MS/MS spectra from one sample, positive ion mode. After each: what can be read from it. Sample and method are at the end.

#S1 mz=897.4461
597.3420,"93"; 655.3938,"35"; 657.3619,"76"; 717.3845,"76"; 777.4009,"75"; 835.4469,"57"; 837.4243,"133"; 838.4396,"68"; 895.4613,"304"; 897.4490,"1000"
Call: Tentative composition C43H70NaO18+. A better scan would help confirm this. Confidence 0.71. Retention 392 s.
Annotated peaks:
897.4490 C43H70NaO18+ precursor
835.4469 C42H68NaO15+ loss of CH2O3

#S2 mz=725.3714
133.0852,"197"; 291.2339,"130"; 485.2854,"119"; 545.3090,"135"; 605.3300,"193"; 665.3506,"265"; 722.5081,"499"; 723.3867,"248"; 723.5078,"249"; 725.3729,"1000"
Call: Tentative composition C35H58NaO14+. A better scan would help confirm this. Retention 383 s.

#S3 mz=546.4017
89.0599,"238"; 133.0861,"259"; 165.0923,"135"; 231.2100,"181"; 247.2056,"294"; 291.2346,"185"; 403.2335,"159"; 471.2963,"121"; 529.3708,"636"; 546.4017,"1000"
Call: Tentatively CCCCCCCCCc1ccc(OCCOCCOCCOCCOCCOCCOCCO)cc1 or a related isomer (C29H52O8, [M+NH4]+). Confidence 0.52. Retention 384 s.
Structure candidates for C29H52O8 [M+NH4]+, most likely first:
CCCCCCC(C)(C)c1ccc(OCCOCCOCCOCCOCCOCCOCCO)cc1: 0.21
CCCCCCCCCc1ccc(OCCOCCOCCOCCOCCOCCOCCO)cc1: 0.12
other: 0.67
Annotated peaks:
546.4017 C29H56NO8+ precursor
529.3708 C29H53O8+ loss of NH3
403.2335 C20H35O8+
247.2056 C17H27O+
231.2100 C17H27+

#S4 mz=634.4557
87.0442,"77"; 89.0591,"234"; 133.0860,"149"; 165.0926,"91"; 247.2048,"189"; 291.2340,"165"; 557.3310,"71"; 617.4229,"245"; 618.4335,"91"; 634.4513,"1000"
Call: Tentatively Nonoxynol-9, CCCCCCCCCc1ccc(OCCOCCOCCOCCOCCOCCOCCOCCOCCO)cc1 (C33H60O10, [M+NH4]+). Confidence 0.66. Retention 384 s.
Structure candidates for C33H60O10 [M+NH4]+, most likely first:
Nonoxynol-9, CCCCCCCCCc1ccc(OCCOCCOCCOCCOCCOCCOCCOCCOCCO)cc1: 0.66
CCC(C)CC(C)(CC)c1ccc(OCCOCCOCCOCCOCCOCCOCCOCCOCCO)cc1: 0.05
CCC(C)CCC(CC)c1ccc(OCCOCCOCCOCCOCCOCCOCCOCCOCCO)cc1: 0.05
CCCCCCC(C)(C)c1ccc(OCCOCCOCCOCCOCCOCCOCCOCCOCCO)cc1: 0.03
other: 0.21
Annotated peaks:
634.4513 C33H64NO10+ precursor
617.4229 C33H61O10+ loss of NH3
247.2048 C17H27O+
89.0591 C4H9O2+
87.0442 C4H7O2+

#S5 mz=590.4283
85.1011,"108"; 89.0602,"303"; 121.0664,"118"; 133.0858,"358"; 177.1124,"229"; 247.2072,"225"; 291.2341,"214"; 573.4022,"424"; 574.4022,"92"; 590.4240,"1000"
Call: Tentatively CCCCCCCCCc1ccc(OCCOCCOCCOCCOCCOCCOCCOCCO)cc1 or a related isomer (C31H56O9, [M+NH4]+). A better scan would help confirm this. Confidence 0.50. Retention 383 s.
Structure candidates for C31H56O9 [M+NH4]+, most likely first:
CCCCCCCCCc1ccc(OCCOCCOCCOCCOCCOCCOCCOCCO)cc1: 0.38
CCCCCCC(C)(C)c1ccc(OCCOCCOCCOCCOCCOCCOCCOCCO)cc1: 0.18
CCCCCCCCCc1ccccc1OCCOCCOCCOCCOCCOCCOCCOCCO: 0.04
CCC(C)CCC(CC)c1ccc(OCCOCCOCCOCCOCCOCCOCCOCCO)cc1: 0.03
other: 0.37
Annotated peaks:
590.4240 C31H60NO9+ precursor
573.4022 C31H57O9+ loss of NH3
85.1011 C6H13+

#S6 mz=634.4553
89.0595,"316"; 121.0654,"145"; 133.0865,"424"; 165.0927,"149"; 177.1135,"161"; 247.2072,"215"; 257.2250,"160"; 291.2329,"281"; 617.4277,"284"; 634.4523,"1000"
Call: Tentative composition C33H64NO10+. Class: Phenol ethers. Confidence 0.90. Retention 382 s.
Annotated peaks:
634.4523 C33H64NO10+ precursor
617.4277 C33H61O10+ loss of NH3
291.2329 C19H31O2+
257.2250 C19H29+
177.1135 C11H15NO+•
121.0654 C8H9O+
89.0595 C4H9O2+

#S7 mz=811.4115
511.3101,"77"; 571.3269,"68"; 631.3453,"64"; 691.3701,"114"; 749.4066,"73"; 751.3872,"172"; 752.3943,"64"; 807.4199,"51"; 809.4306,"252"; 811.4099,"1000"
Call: Tentative composition C39H64NaO16+. A better scan would help confirm this. Confidence 0.80. Retention 389 s.
Annotated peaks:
811.4099 C39H64NaO16+ precursor
749.4066 C38H62NaO13+ loss of CH2O3
691.3701 C37H55O12+
631.3453 C33H52NaO10+
511.3101 C24H47O11+

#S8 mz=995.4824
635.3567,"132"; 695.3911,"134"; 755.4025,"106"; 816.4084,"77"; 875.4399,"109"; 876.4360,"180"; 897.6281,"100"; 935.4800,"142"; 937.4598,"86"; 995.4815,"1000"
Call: Tentative composition C48H76NaO20+. Retention 393 s.

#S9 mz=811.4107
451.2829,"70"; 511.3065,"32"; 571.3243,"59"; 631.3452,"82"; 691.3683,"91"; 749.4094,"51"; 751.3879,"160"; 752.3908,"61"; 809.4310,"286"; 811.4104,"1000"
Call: Tentative composition C41H63O16+. A better scan would help confirm this. Confidence 0.78. Retention 390 s.
Structure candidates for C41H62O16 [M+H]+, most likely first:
CCOCC1C2(C)CCC3C(C)(C(OC(C)=O)C(OC(C)=O)C4(C)C3(O)CC(C)C3OC34C(=O)OC)C2C(OC(C)=O)C(OC(C)=O)C1(COC)C(C)OC(C)=O: 0.08
CCOCC1(C(C)OC(C)=O)C(OC(C)=O)C(OC(C)=O)C2C(C)(CCC3C2(C)C(OC(C)=O)C(OC(C)=O)C2(C)C3(O)CC(C)C3OC32C(=O)OC)C1COC: 0.07
other: 0.85
Annotated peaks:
811.4104 C41H63O16+ precursor
751.3879 C39H59O14+ loss of C2H4O2
749.4094 C40H61O13+ loss of CH2O3
691.3683 C37H55O12+
631.3452 C35H51O10+
571.3243 C33H47O8+
511.3065 C31H43O6+
451.2829 C29H39O4+

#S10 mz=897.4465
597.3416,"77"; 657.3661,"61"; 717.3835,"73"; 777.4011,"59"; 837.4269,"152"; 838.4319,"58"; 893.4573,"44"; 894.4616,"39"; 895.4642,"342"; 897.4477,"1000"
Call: Tentative composition C43H70NaO18+. A better scan would help confirm this. Confidence 0.71. Retention 393 s.

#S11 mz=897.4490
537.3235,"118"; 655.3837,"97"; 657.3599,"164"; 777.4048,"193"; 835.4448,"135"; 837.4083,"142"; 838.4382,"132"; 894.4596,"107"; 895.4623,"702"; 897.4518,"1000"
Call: Unknown. Retention 390 s.

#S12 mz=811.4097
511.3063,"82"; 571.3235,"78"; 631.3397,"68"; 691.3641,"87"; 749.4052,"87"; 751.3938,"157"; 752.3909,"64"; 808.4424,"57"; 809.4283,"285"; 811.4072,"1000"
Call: Tentative composition C39H64NaO16+. A better scan would help confirm this. Retention 388 s.

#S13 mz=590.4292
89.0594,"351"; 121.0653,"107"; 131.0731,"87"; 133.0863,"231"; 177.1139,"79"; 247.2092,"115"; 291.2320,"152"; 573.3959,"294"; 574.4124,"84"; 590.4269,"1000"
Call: Composition C31H60NO9+; not identified further. A better scan would help confirm this. Confidence 0.94. Retention 382 s.
Annotated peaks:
590.4269 C31H60NO9+ precursor
573.3959 C31H57O9+ loss of NH3
291.2320 C19H31O2+
121.0653 C8H9O+

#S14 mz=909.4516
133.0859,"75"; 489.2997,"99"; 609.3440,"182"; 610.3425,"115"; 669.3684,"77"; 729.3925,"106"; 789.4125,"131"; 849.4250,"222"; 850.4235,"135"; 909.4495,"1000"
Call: Tentative composition C44H70NaO18+. A better scan would help confirm this. Confidence 0.79. Retention 392 s.
Annotated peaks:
909.4495 C44H70NaO18+ precursor
610.3425 C34H51NaO8+•

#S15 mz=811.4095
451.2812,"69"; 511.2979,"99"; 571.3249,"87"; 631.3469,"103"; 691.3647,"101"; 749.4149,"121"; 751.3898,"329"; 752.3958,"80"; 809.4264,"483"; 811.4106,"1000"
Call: Tentative composition C39H64NaO16+. A better scan would help confirm this. Confidence 0.76. Retention 392 s.
Annotated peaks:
811.4106 C39H64NaO16+ precursor
631.3469 C33H52NaO10+
571.3249 C31H48NaO8+
451.2812 C27H40NaO4+

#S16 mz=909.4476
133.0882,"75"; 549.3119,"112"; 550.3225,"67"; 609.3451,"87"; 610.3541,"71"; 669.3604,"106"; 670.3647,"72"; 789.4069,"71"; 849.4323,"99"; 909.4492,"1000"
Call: Tentative composition C44H70NaO18+. A better scan would help confirm this. Confidence 0.82. Retention 393 s.
Annotated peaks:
909.4492 C44H70NaO18+ precursor
789.4069 C42H61O14+
670.3647 C36H55NaO10+•
669.3604 C36H54NaO10+
550.3225 C32H47NaO6+•
549.3119 C23H49O14+

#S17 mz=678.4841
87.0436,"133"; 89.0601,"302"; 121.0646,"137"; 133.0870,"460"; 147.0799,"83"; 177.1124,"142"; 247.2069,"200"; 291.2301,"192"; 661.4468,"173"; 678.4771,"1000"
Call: Tentative composition C35H68NO11+. Confidence 0.89. Retention 382 s.
Annotated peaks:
678.4771 C35H68NO11+ precursor
661.4468 C35H65O11+ loss of NH3
291.2301 C19H31O2+
177.1124 C8H17O4+
147.0799 C10H11O+
121.0646 C8H9O+
89.0601 C4H9O2+
87.0436 C4H7O2+

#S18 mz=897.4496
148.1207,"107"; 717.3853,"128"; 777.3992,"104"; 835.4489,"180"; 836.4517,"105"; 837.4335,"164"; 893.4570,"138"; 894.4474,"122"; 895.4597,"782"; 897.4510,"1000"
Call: Mass differences fit C6H12O6 to 717.3853. Retention 389 s.

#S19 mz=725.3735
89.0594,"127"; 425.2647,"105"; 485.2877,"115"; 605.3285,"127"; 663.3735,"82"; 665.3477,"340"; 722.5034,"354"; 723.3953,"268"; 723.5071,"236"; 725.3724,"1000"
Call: Tentative composition C35H58NaO14+. A better scan would help confirm this. Confidence 0.66. Retention 384 s.
Annotated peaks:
725.3724 C35H58NaO14+ precursor
665.3477 C33H54NaO12+ loss of C2H4O2
663.3735 C34H56NaO11+ loss of CH2O3
485.2877 C27H42NaO6+
425.2647 C25H38NaO4+
89.0594 C4H9O2+

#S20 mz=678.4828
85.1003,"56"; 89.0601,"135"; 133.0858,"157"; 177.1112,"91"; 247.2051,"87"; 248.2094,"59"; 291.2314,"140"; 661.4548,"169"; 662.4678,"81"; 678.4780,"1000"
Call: C35H68NO11+; most likely C35H64O11 as [M+NH4]+. No structure assigned. A better scan would help confirm this. Confidence 0.89. Retention 382 s.
Structure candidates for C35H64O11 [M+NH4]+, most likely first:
CCCCCCCCCc1ccc(OCCOCCOCCOCCOCCOCCOCCOCCOCCOCCO)cc1: 0.21
CCCCCCC(C)(C)c1ccc(OCCOCCOCCOCCOCCOCCOCCOCCOCCOCCO)cc1: 0.11
CCCCCCCCCc1ccccc1OCCOCCOCCOCCOCCOCCOCCOCCOCCOCCO: 0.05
CC(C)CC(C)CC(C)c1ccc(OCCOCCOCCOCCOCCOCCOCCOCCOCCOCCO)cc1: 0.03
other: 0.60
Annotated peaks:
678.4780 C35H68NO11+ precursor
661.4548 C35H65O11+ loss of NH3
291.2314 C19H31O2+
247.2051 C17H27O+
177.1112 C8H17O4+
89.0601 C4H9O2+
85.1003 C6H13+

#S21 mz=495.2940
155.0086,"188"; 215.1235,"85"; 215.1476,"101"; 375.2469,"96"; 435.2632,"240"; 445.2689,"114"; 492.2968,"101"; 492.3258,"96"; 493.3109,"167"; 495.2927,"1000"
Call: Tentative composition C25H44NaO8+. A better scan would help confirm this. Retention 393 s.

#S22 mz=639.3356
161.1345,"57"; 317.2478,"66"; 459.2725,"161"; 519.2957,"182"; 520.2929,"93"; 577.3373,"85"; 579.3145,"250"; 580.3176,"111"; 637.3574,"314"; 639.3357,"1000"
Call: Tentative composition C31H52NaO12+. A better scan would help confirm this. Confidence 0.79. Retention 389 s.
Annotated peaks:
639.3357 C31H52NaO12+ precursor
519.2957 C29H43O8+
459.2725 C25H40NaO6+
317.2478 C21H33O2+

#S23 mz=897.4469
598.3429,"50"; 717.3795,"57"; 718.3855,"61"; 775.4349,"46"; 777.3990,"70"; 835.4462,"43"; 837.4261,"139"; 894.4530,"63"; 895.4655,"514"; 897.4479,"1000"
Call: Tentative composition C43H70NaO18+. A better scan would help confirm this. Retention 391 s.

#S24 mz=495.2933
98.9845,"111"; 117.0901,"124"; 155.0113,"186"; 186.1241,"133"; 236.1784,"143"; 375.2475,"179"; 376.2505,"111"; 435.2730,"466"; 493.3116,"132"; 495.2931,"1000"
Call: Tentative composition C25H44NaO8+. Retention 394 s.

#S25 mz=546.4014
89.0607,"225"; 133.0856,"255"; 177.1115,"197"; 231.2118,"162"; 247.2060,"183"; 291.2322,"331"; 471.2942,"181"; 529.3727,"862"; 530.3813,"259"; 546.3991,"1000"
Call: Tentatively CCCCCCCCCc1ccc(OCCOCCOCCOCCOCCOCCOCCO)cc1 or a related isomer (C29H52O8, [M+NH4]+). Confidence 0.52. Retention 386 s.
Structure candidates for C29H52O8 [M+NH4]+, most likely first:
CCCCCCC(C)(C)c1ccc(OCCOCCOCCOCCOCCOCCOCCO)cc1: 0.21
CCCCCCCCCc1ccc(OCCOCCOCCOCCOCCOCCOCCO)cc1: 0.12
other: 0.67
Annotated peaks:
546.3991 C29H56NO8+ precursor
529.3727 C29H53O8+ loss of NH3
291.2322 C19H31O2+
247.2060 C17H27O+

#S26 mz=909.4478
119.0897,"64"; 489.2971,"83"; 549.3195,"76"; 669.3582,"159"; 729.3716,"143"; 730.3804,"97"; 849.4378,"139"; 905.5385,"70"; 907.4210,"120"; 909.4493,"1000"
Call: Tentative composition C44H70NaO18+. A better scan would help confirm this. Confidence 0.78. Retention 391 s.
Annotated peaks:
909.4493 C44H70NaO18+ precursor
729.3716 C36H57O15+
669.3582 C36H54NaO10+
549.3195 C32H46NaO6+

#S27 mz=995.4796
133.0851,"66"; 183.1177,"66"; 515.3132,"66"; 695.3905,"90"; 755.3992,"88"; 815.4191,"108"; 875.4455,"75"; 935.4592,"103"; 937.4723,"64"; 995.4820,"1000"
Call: Tentative composition C48H76NaO20+. Class: Steroids and steroid derivatives. Confidence 0.83. Retention 393 s.
Annotated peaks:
995.4820 C48H76NaO20+ precursor
935.4592 C46H72NaO18+ loss of C2H4O2
875.4455 C46H67O16+
815.4191 C42H64NaO14+

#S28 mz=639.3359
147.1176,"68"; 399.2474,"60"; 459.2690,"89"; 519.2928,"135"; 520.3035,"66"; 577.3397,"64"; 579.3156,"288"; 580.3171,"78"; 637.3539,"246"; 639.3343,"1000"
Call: Tentative composition C31H52NaO12+. A better scan would help confirm this. Confidence 0.79. Retention 390 s.
Annotated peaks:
639.3343 C31H52NaO12+ precursor
520.3035 C29H44O8+•
459.2690 C25H40NaO6+
399.2474 C23H36NaO4+

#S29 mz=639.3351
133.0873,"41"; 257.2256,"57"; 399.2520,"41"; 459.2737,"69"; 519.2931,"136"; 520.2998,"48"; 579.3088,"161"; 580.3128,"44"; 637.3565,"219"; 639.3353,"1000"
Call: Tentative composition C31H52NaO12+. A better scan would help confirm this. Retention 391 s.

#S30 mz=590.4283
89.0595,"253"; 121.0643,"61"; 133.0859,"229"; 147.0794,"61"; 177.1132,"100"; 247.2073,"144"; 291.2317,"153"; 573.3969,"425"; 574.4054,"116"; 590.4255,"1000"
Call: Tentatively CCCCCCCCCc1ccc(OCCOCCOCCOCCOCCOCCOCCOCCO)cc1 or a related isomer (C31H56O9, [M+NH4]+). Confidence 0.50. Retention 384 s.
Structure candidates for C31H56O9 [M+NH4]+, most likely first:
CCCCCCC(C)(C)c1ccc(OCCOCCOCCOCCOCCOCCOCCOCCO)cc1: 0.19
CCCCCCCCCc1ccc(OCCOCCOCCOCCOCCOCCOCCOCCO)cc1: 0.18
other: 0.63
Annotated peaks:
590.4255 C31H60NO9+ precursor
573.3969 C31H57O9+ loss of NH3
291.2317 C19H31O2+
147.0794 C10H11O+
121.0643 C8H9O+

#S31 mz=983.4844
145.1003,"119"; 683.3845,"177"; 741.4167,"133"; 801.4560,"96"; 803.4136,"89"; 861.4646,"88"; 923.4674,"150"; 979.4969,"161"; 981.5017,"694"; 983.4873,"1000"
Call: Tentative composition C47H76NaO20+. A better scan would help confirm this. Retention 393 s.

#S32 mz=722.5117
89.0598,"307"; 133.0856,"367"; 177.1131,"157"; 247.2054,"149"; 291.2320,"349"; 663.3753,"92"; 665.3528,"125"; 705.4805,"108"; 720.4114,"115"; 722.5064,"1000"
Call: Tentative composition C41H73NO7P+. This spectrum alone may not be enough to confirm it. Confidence 0.65. Retention 381 s.
Annotated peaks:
722.5064 C41H73NO7P+ precursor
705.4805 C41H70O7P+ loss of NH3
291.2320 C19H31O2+
247.2054 C17H27O+

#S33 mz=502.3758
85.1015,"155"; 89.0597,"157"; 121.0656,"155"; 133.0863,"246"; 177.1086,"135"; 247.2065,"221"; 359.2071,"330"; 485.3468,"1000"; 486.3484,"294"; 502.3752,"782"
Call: Tentative composition C27H52NO7+. A better scan would help confirm this. Confidence 0.82. Retention 387 s.
Structure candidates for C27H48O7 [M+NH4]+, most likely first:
CCCCCCCCCc1ccc(OCCOCCOCCOCCOCCOCCO)cc1: 0.27
CCCCCCCCCc1ccccc1OCCOCCOCCOCCOCCOCCO: 0.21
other: 0.52
Annotated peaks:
502.3752 C27H52NO7+ precursor
485.3468 C27H49O7+ loss of NH3
359.2071 C18H31O7+
247.2065 C17H27O+
121.0656 C8H9O+
85.1015 C6H13+

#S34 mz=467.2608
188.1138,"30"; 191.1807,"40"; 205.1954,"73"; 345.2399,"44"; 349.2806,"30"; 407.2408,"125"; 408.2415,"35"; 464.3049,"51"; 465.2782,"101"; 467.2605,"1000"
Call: Tentative composition C23H40NaO8+. Retention 394 s.

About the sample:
Species: Homo sapiens
Acquired on: maXis
Study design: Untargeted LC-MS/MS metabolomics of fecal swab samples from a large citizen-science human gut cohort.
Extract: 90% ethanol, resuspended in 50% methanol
Material: feces
Clinical group: healthy
Project: AmericanGut3K dataset
Tags: Fecal
